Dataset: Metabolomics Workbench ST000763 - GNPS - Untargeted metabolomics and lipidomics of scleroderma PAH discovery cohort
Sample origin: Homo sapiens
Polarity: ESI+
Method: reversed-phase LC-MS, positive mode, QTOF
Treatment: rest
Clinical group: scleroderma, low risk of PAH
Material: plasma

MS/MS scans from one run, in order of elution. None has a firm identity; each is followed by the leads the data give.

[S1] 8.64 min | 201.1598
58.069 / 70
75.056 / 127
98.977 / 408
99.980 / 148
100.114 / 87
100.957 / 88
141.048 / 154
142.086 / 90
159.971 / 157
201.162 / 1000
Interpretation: Losses from the precursor: C3H9N to 142.086. Small ions: 75.056 C2H7N2O+. No formula scored well. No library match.

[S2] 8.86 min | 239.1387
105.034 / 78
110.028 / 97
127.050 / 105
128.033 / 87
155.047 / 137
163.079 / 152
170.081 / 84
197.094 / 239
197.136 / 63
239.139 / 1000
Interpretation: Best ion formula, uncertain: C12H19N2O3+. This spectrum alone may not be enough to confirm it.

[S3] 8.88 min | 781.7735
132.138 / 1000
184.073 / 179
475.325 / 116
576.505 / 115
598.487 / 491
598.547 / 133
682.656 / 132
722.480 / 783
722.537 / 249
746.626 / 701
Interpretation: Best ion formula, uncertain: C49H101N2O4+. Another ion of the same compound would help confirm this.

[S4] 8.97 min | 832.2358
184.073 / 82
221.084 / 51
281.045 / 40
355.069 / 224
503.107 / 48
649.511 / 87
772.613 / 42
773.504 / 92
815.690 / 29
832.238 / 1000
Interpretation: Reads as siloxane background ion.

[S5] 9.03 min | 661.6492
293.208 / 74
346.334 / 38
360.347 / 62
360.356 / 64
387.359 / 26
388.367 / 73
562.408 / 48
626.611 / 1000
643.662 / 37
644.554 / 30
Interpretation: Best ion formula, uncertain: C44H85O3+. Another ion of the same compound would help confirm this.

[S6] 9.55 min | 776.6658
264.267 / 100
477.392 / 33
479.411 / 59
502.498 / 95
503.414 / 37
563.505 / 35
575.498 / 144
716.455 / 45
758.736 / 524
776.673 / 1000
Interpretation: Best ion formula, uncertain: C48H88NO6+. The selected precursor is its M+2 isotope peak.

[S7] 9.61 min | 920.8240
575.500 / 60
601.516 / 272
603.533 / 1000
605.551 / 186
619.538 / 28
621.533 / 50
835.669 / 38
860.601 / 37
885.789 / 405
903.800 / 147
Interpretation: Best ion formula, uncertain: C57H110NO7+.
Peaks: 903.800: C57H107O7+ loss of NH3; 885.789: C57H105O6+ loss of H2O + NH3; 605.551: C39H73O4+; 603.533: C39H71O4+; 575.500: C37H67O4+

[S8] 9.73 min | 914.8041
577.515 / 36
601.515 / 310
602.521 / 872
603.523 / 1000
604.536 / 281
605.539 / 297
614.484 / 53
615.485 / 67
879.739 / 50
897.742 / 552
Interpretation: Best ion formula, uncertain: C58H106NO6+. The selected precursor is its M+2 isotope peak.

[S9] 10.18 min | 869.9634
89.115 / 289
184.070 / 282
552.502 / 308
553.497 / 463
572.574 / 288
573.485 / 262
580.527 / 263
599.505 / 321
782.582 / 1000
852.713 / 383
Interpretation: No formula scored well. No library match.

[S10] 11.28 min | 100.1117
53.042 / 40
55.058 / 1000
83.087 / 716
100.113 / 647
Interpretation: Best ion formula, uncertain: C6H14N+. This scan alone may not settle the call.

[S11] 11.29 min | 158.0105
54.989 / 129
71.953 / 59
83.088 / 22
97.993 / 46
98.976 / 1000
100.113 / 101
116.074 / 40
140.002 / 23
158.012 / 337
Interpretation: Reads as calcium adduct ion (CaC2H6N4O2+).

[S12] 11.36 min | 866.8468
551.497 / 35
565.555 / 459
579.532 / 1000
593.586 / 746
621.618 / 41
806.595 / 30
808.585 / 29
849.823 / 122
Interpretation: The ion is C55H112NO5+. Likely class: Glycerolipids.
Peaks: 849.823: C55H109O5+ loss of NH3; 621.618: C41H81O3+; 593.586: C39H77O3+; 565.555: C37H73O3+

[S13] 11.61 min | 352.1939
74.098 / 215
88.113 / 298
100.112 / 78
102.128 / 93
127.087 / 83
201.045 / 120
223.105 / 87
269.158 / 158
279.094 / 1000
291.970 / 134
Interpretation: Small ions: 102.128 C6H16N+, 100.112 C6H14N+, 88.113 C5H14N+. Candidate ion formulas, none certain: C19H30NO3S+ (score 0.23, explains 50%). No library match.

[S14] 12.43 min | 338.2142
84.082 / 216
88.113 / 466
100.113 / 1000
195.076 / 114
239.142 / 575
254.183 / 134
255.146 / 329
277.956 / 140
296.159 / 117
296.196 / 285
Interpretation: Small ions: 100.113 C6H14N+. No formula scored well. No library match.

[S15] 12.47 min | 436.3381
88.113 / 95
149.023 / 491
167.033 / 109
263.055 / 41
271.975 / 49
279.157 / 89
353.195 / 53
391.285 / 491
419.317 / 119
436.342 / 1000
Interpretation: Small ions: 88.113 C5H14N+. No formula scored well. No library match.

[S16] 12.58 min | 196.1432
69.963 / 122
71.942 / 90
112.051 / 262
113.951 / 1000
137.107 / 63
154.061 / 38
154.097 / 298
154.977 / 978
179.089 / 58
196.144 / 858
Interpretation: Losses from the precursor: C3H6 to 154.097. Small ions: 137.107 C8H13N2+. No formula scored well. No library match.

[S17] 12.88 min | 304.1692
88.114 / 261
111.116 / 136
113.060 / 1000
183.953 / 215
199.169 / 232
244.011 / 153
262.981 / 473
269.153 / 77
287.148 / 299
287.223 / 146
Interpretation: Small ions: 113.060 C6H9O2+, 111.116 C8H15+. No formula scored well. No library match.

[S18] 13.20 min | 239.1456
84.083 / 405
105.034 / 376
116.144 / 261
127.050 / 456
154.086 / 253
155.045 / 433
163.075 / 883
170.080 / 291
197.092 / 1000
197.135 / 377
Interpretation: Losses from the precursor: C2H2O to 197.135. No formula scored well. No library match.

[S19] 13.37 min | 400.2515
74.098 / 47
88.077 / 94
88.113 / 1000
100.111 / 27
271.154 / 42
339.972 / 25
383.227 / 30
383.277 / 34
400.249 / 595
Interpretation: Candidate ion formulas, none certain: C21H38NO4S+ (score 0.58, explains 64%); C17H38NO9+ (score 0.23, explains 71%). If C21H38NO4S+: fragment formulas: 88.113 C5H14N+, 88.077 C4H10NO+. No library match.

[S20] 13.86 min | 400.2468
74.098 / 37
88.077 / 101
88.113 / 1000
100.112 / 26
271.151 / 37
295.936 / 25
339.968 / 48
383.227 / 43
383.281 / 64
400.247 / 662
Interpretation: Small ions: 88.113 C5H14N+, 88.077 C4H10NO+. No formula scored well. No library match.

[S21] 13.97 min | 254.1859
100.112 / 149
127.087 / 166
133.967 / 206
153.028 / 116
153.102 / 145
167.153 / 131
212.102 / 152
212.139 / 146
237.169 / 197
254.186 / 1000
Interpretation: Losses from the precursor: C3H6 to 212.139. Small ions: 100.112 C6H14N+. No formula scored well. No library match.

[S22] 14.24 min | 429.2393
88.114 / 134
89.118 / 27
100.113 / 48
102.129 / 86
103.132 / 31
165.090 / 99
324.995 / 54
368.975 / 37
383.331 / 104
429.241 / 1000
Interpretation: Small ions: 102.129 C6H16N+. No formula scored well. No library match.

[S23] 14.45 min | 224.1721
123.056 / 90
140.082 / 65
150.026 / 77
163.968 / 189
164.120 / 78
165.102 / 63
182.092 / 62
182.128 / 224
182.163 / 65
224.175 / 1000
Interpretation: No formula scored well. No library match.

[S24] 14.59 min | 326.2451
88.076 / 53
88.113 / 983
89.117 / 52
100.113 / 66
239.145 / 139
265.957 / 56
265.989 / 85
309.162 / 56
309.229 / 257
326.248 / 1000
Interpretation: Small ions: 100.113 C6H14N+, 88.076 C4H10NO+. No formula scored well. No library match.

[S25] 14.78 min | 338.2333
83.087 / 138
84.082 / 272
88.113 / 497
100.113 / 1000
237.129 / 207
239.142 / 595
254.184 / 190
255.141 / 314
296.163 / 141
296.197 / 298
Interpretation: Small ions: 100.113 C6H14N+, 88.113 C5H14N+. Candidate ion formulas, none certain: C19H32NO4+ (score 0.51, explains 45%). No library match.

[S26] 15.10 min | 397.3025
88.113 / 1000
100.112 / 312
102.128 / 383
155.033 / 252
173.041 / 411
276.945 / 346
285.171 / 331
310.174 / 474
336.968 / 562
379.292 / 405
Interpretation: Losses from the precursor: H2O to 379.292. Small ions: 102.128 C6H16N+, 100.112 C6H14N+, 88.113 C5H14N+. No formula scored well. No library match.

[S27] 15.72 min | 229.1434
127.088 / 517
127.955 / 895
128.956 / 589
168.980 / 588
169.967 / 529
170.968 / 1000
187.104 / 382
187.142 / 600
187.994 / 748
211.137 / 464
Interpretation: Best ion formula, uncertain: C12H21O4+. This spectrum alone may not be enough to confirm it.

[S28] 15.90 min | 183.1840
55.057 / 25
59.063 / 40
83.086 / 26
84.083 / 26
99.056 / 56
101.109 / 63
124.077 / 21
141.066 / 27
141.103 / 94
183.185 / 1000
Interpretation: No formula scored well. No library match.

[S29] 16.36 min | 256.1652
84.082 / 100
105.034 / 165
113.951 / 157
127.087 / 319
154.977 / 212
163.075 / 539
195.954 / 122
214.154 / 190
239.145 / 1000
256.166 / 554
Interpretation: Best ion formula, uncertain: C12H22N3O3+. This scan alone may not settle the call.

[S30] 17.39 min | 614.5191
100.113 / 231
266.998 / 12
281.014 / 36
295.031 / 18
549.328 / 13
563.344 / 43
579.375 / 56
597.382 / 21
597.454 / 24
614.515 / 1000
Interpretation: Small ions: 100.113 C6H14N+. No formula scored well. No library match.

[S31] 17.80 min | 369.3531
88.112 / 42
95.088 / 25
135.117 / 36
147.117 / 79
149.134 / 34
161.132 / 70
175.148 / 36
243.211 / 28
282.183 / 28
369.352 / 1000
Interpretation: Small ions: 147.117 C11H15+, 135.117 C10H15+, 88.112 C5H14N+. No formula scored well. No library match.

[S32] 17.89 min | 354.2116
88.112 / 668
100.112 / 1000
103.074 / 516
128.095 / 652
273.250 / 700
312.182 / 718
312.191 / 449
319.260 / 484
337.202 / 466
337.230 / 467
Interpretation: Small ions: 100.112 C6H14N+, 88.112 C5H14N+. No formula scored well. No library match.

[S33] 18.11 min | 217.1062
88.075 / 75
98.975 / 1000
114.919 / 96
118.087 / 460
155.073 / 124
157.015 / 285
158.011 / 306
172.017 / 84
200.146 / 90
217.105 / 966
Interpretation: Small ions: 88.075 C4H10NO+. No formula scored well. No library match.
